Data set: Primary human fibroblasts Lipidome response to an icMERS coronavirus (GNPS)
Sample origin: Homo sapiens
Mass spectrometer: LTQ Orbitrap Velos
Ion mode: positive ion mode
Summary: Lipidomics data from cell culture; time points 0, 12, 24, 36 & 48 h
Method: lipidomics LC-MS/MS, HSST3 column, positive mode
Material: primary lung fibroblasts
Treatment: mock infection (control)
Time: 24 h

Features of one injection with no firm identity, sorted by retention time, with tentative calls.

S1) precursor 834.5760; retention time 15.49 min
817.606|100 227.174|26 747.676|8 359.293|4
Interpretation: Ion formula probably C40H84NO16+. A better scan would help confirm this. Some main peaks are unassigned, so the spectrum may be mixed.

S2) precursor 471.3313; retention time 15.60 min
133.086|100 121.065|87(C8H9O+) 277.216|82(C18H29O2+) 165.091|82(C10H13O2+) 233.189|65(C16H25O+) 209.117|26(C12H17O3+)
147.080|23(C10H11O+) 177.112|20 359.206|18(C18H31O7+) 315.180|5(C16H27O6+) 149.096|5(C10H13O+) 271.154|5(C14H23O5+)
Interpretation: [M+H]+ of C26H46O7; a weak lead is CC(C)(C)CC(C)(C)c1ccc(OCCOCCOCCOCCOCCOCCO)cc1 or something close to it. Likely class: Benzene and substituted derivatives.
Possible structures for C26H46O7 [M+H]+ (probability): 39% CC(C)(C)CC(C)(C)c1ccc(OCCOCCOCCOCCOCCOCCO)cc1 | 61% other

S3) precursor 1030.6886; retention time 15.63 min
247.205|100(C17H27O+) 133.086|81(C6H13O3+) 291.231|41(C19H31O2+) 121.065|37(C8H9O+) 147.080|29(C10H11O+) 149.096|21(C10H13O+)
135.080|16(C9H11O+) 163.111|12(C11H15O+) 165.090|12(C10H13O2+) 177.112|10(C8H17O4+) 131.070|10(C6H11O3+) 91.054|6(C7H7+)
117.091|6(C6H13O2+) 177.127|5(C12H17O+) 273.221|5(C19H29O+) 93.070|5(C7H9+) 119.085|5(C9H11+) 135.117|5(C10H15+)
119.049|5(C8H7O+)
Interpretation: Ion formula probably C51H100NO19+.
Possible structures for C51H96O19 [M+NH4]+ (probability): 39% CCCCCCCCCc1ccc(OCCOCCOCCOCCOCCOCCOCCOCCOCCOCCOCCOCCOCCOCCOCCOCCOCCOCCO)cc1 | 61% other

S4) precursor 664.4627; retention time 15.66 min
133.086|100(C6H13O3+) 103.039|79(C4H7O3+) 277.216|68(C18H29O2+) 233.189|44(C16H25O+) 121.065|29(C8H9O+) 165.091|26(C10H13O2+)
177.112|24(C8H17O4+) 147.080|18(C10H11O+) 247.205|11(C17H27O+) 496.268|9 209.117|9(C12H17O3+) 131.070|9(C6H11O3+)
149.096|8(C10H13O+) 552.333|7(C26H50NO11+) 259.206|7(C18H27O+) 191.106|6(C12H15O2+) 551.397|6(C32H55O7+) 291.231|6(C19H31O2+)
104.042|5 175.096|5(C8H15O4+) 321.242|5(C20H33O3+) 163.111|5(C11H15O+) 193.122|4(C12H17O2+) 117.091|4(C6H13O2+)
Interpretation: [M+NH4]+ of C34H62O11; a weak lead is Oxtoxynol-10, CC(C)(C)CC(C)(C)c1ccc(OCCOCCOCCOCCOCCOCCOCCOCCOCCOCCO)cc1 or something close to it.
Possible structures for C34H62O11 [M+NH4]+ (probability): 28% Oxtoxynol-10, CC(C)(C)CC(C)(C)c1ccc(OCCOCCOCCOCCOCCOCCOCCOCCOCCOCCO)cc1 | 9% CCCCCCCCc1ccc(OCCOCCOCCOCCOCCOCCOCCOCCOCCOCCO)cc1 | 3% CCCCCC(C)(C)c1ccc(OCCOCCOCCOCCOCCOCCOCCOCCOCCOCCO)cc1 | 60% other

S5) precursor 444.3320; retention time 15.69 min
315.180|100(C16H27O6+) 133.086|57 165.091|50(C10H13O2+) 121.065|38(C8H9O+) 277.216|31 209.117|25(C12H17O3+)
233.189|17(C16H25O+) 177.112|12 427.305|10(C24H43O6+) 227.127|8(C12H19O4+) 147.080|7(C10H11O+) 271.153|6(C14H23O5+)
Interpretation: Tentatively CC(C)(C)CC(C)(C)c1ccc(OCCOCCOCCOCCOCCO)cc1 (C24H42O6, [M+NH4]+). Likely class: Benzene and substituted derivatives.
Possible structures for C24H42O6 [M+NH4]+ (probability): 58% CC(C)(C)CC(C)(C)c1ccc(OCCOCCOCCOCCOCCO)cc1 | 4% CCCCCC(C)(C)c1ccc(OCCOCCOCCOCCOCCO)cc1 | 38% other

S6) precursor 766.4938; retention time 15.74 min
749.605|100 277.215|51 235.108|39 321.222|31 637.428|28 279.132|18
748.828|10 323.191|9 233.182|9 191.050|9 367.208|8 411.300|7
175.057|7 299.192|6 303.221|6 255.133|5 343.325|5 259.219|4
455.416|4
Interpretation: The ion is C38H72NO14+. A better scan would help confirm this. Some main peaks are unassigned, so the spectrum may be mixed.

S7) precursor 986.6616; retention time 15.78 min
133.086|100(C6H13O3+) 247.205|68(C17H27O+) 291.231|64(C19H31O2+) 177.112|19(C8H17O4+) 121.065|18(C8H9O+) 147.080|16(C10H11O+)
131.070|12(C6H11O3+) 165.091|12(C10H13O2+) 149.096|11(C10H13O+) 117.091|8(C6H13O2+) 175.096|7(C8H15O4+) 163.111|7(C11H15O+)
273.221|6(C19H29O+) 135.080|5(C9H11O+) 193.122|4(C12H17O2+) 191.106|4(C12H15O2+) 209.117|4(C12H17O3+)
Interpretation: [M+NH4]+ of C49H92O18; a weak lead is CCCCCCCCCc1ccc(OCCOCCOCCOCCOCCOCCOCCOCCOCCOCCOCCOCCOCCOCCOCCOCCOCCO)cc1 or something close to it.
Possible structures for C49H92O18 [M+NH4]+ (probability): 36% CCCCCCCCCc1ccc(OCCOCCOCCOCCOCCOCCOCCOCCOCCOCCOCCOCCOCCOCCOCCOCCOCCO)cc1 | 64% other

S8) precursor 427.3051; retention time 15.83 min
121.065|100(C8H9O+) 165.091|93(C10H13O2+) 133.086|84 277.216|48(C18H29O2+) 315.180|47(C16H27O6+) 233.189|41(C16H25O+)
209.117|32(C12H17O3+) 147.080|16(C10H11O+) 177.112|13 271.153|7(C14H23O5+) 227.127|7(C12H19O4+)
Interpretation: [M+H]+ of C24H42O6; a weak lead is CC(C)(C)CC(C)(C)c1ccc(OCCOCCOCCOCCOCCO)cc1 or something close to it. Likely class: Benzene and substituted derivatives.
Possible structures for C24H42O6 [M+H]+ (probability): 40% CC(C)(C)CC(C)(C)c1ccc(OCCOCCOCCOCCOCCO)cc1 | 4% CCCCCC(C)(C)c1ccc(OCCOCCOCCOCCOCCO)cc1 | 56% other

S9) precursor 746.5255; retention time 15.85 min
227.200|100(C14H27O2+) 133.086|13(C6H13O3+)
Interpretation: [M+NH4]+ of C36H72O14; a weak lead is CCCCCCCCCCCC(=O)OCCOCCOCCOCCOCCOCCOCCOCCOCCOCCOCCOCCO or something close to it. Likely class: Fatty Acyls.
Possible structures for C36H72O14 [M+NH4]+ (probability): 32% CCCCCCCCCCCC(=O)OCCOCCOCCOCCOCCOCCOCCOCCOCCOCCOCCOCCO | 68% other

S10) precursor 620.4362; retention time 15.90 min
133.086|100(C6H13O3+) 277.216|70(C18H29O2+) 233.189|37(C16H25O+) 165.091|27(C10H13O2+) 177.112|24(C8H17O4+) 121.065|22(C8H9O+)
103.039|19(C4H7O3+) 147.080|11(C10H11O+) 209.117|10(C12H17O3+) 131.070|7(C6H11O3+) 321.242|7(C20H33O3+) 191.106|6(C12H15O2+)
149.096|6(C10H13O+) 259.205|6(C18H27O+) 491.283|5(C24H43O10+)
Interpretation: [M+NH4]+ of C32H58O10; a weak lead is CCCCCCCCc1ccc(OCCOCCOCCOCCOCCOCCOCCOCCOCCO)cc1 or something close to it. Likely class: Benzene and substituted derivatives.
Possible structures for C32H58O10 [M+NH4]+ (probability): 30% Igepal CA, CC(C)(C)CC(C)(C)c1ccc(OCCOCCOCCOCCOCCOCCOCCOCCOCCO)cc1 | 14% CCCCCCCCc1ccc(OCCOCCOCCOCCOCCOCCOCCOCCOCCO)cc1 | 56% other

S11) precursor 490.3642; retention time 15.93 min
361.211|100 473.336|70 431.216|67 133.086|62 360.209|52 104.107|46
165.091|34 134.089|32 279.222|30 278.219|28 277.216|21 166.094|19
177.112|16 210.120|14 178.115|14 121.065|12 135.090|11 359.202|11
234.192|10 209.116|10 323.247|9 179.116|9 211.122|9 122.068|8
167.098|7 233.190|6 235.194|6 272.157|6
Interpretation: Precursor loses NH3 to 473.336. Low-mass fragments fit 104.107 C5H14NO+. Often a marker: 104.107 (choline); isomers are possible.

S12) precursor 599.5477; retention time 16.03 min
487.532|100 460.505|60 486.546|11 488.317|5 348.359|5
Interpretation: The ion is C35H67N8+. A better scan would help confirm this.

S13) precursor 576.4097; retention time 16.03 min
133.086|100(C6H13O3+) 277.216|76(C18H29O2+) 165.091|34(C10H13O2+) 177.112|33(C8H17O4+) 233.189|26(C16H25O+) 447.258|24(C22H39O9+)
559.383|22(C30H55O9+) 209.117|18(C12H17O3+) 121.065|17(C8H9O+) 321.242|14 202.107|11(C9H16NO4+) 147.080|10(C10H11O+)
221.138|7(C10H21O5+) 259.205|6(C18H27O+) 476.315|6 131.070|6(C6H11O3+) 191.106|6(C12H15O2+) 359.206|5(C18H31O7+)
403.232|4(C20H35O8+) 149.096|4(C10H13O+) 167.106|4(C10H15O2+) 375.766|4 175.096|4(C8H15O4+) 235.132|4(C14H19O3+)
Interpretation: [M+NH4]+ of C30H54O9; a weak lead is Anapoe-X-114, CC(C)(C)CC(C)(C)c1ccc(OCCOCCOCCOCCOCCOCCOCCOCCO)cc1 or something close to it. Likely class: Benzene and substituted derivatives.
Possible structures for C30H54O9 [M+NH4]+ (probability): 36% Anapoe-X-114, CC(C)(C)CC(C)(C)c1ccc(OCCOCCOCCOCCOCCOCCOCCOCCO)cc1 | 64% other

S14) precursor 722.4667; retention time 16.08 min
705.527|100 277.219|54(C18H29O2+) 235.111|36(C17H15O+) 593.380|33 321.251|30 279.105|20(C11H19O8+)
323.109|11 233.172|10(C12H25O4+) 191.089|8 704.619|8 303.230|7(C20H31O2+) 367.293|6
299.177|6(C23H23+) 411.283|5 255.207|5 209.076|4 365.189|4(C27H25O+)
Interpretation: The ion is C36H68NO13+. A better scan would help confirm this.

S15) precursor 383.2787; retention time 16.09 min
121.065|100(C8H9O+) 165.091|91(C10H13O2+) 271.153|80(C14H23O5+) 133.086|50 209.117|26(C12H17O3+) 277.216|16(C18H29O2+)
233.189|15(C16H25O+) 147.080|11(C10H11O+) 177.112|9 183.101|8(C10H15O3+) 227.127|7(C12H19O4+) 149.059|5(C9H9O2+)
191.107|5(C12H15O2+) 93.070|5(C7H9+)
Interpretation: [M+H]+ of C22H38O5; a weak lead is Triton X-45(n=4), CC(C)(C)CC(C)(C)c1ccc(OCCOCCOCCOCCO)cc1 or something close to it. Likely class: Benzene and substituted derivatives.
Possible structures for C22H38O5 [M+H]+ (probability): 44% Triton X-45(n=4), CC(C)(C)CC(C)(C)c1ccc(OCCOCCOCCOCCO)cc1 | 56% other

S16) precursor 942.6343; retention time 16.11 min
247.205|100(C17H27O+) 133.086|83(C6H13O3+) 291.231|43(C19H31O2+) 121.065|36(C8H9O+) 147.080|29(C10H11O+) 149.096|19(C10H13O+)
163.111|14(C11H15O+) 135.080|14(C9H11O+) 165.091|13(C10H13O2+) 131.070|8(C6H11O3+) 177.112|8(C8H17O4+) 117.091|6(C6H13O2+)
119.085|6(C9H11+) 119.049|5(C8H7O+) 91.054|5(C7H7+) 273.221|5(C19H29O+)
Interpretation: [M+NH4]+ of C47H88O17; a weak lead is CCCCCCCCCc1ccc(OCCOCCOCCOCCOCCOCCOCCOCCOCCOCCOCCOCCOCCOCCOCCOCCO)cc1 or something close to it.
Possible structures for C47H88O17 [M+NH4]+ (probability): 19% CCCCCCCCCc1ccc(OCCOCCOCCOCCOCCOCCOCCOCCOCCOCCOCCOCCOCCOCCOCCOCCO)cc1 | 5% CCCCCC(C)(CC)c1ccc(OCCOCCOCCOCCOCCOCCOCCOCCOCCOCCOCCOCCOCCOCCOCCOCCO)cc1 | 4% CCCCCCC(C)(C)c1ccc(OCCOCCOCCOCCOCCOCCOCCOCCOCCOCCOCCOCCOCCOCCOCCOCCO)cc1 | 3% CCCC(C)(CC(C)C)c1ccc(OCCOCCOCCOCCOCCOCCOCCOCCOCCOCCOCCOCCOCCOCCOCCOCCO)cc1 | 69% other

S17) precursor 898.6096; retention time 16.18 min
133.086|100(C6H13O3+) 247.205|63(C17H27O+) 291.231|62(C19H31O2+) 177.112|18(C8H17O4+) 121.065|18(C8H9O+) 147.080|17(C10H11O+)
165.091|14(C10H13O2+) 131.070|12(C6H11O3+) 149.096|9(C10H13O+) 273.221|8(C19H29O+) 117.091|6(C6H13O2+) 175.096|6(C8H15O4+)
163.111|6(C11H15O+) 289.252|5(C20H33O+) 135.080|4(C9H11O+) 191.106|4(C12H15O2+)
Interpretation: [M+NH4]+ of C45H84O16; a weak lead is CCCCCCCCCc1ccc(OCCOCCOCCOCCOCCOCCOCCOCCOCCOCCOCCOCCOCCOCCOCCO)cc1 or something close to it.
Possible structures for C45H84O16 [M+NH4]+ (probability): 13% CCCCCCCCCc1ccc(OCCOCCOCCOCCOCCOCCOCCOCCOCCOCCOCCOCCOCCOCCOCCO)cc1 | 4% CCCCCC(C)(CC)c1ccc(OCCOCCOCCOCCOCCOCCOCCOCCOCCOCCOCCOCCOCCOCCOCCO)cc1 | 83% other

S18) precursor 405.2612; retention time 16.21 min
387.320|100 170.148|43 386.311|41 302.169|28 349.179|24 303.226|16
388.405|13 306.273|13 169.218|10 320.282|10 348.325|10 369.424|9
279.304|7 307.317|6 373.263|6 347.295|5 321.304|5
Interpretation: The ion is C22H38NaO5+. Another ion of the same compound would help confirm this.

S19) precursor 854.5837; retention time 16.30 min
133.086|100(C6H13O3+) 291.231|65(C19H31O2+) 247.205|65(C17H27O+) 177.112|20(C8H17O4+) 121.065|18(C8H9O+) 147.080|17(C10H11O+)
165.091|13(C10H13O2+) 131.070|12(C6H11O3+) 149.096|9(C10H13O+) 273.221|7(C19H29O+) 175.096|7(C8H15O4+) 163.111|6(C11H15O+)
191.106|5(C12H15O2+) 117.091|5(C6H13O2+) 209.117|5(C12H17O3+) 103.039|4(C4H7O3+)
Interpretation: [M+NH4]+ of C43H80O15; a weak lead is CCCCCCCCCc1ccc(OCCOCCOCCOCCOCCOCCOCCOCCOCCOCCOCCOCCOCCOCCO)cc1 or something close to it. Likely class: Phenol ethers.
Possible structures for C43H80O15 [M+NH4]+ (probability): 12% CCCCCCCCCc1ccc(OCCOCCOCCOCCOCCOCCOCCOCCOCCOCCOCCOCCOCCOCCO)cc1 | 4% CCC(C)CCC(CC)c1ccc(OCCOCCOCCOCCOCCOCCOCCOCCOCCOCCOCCOCCOCCOCCO)cc1 | 3% CCCCCCC(C)(C)c1ccc(OCCOCCOCCOCCOCCOCCOCCOCCOCCOCCOCCOCCOCCOCCO)cc1 | 81% other
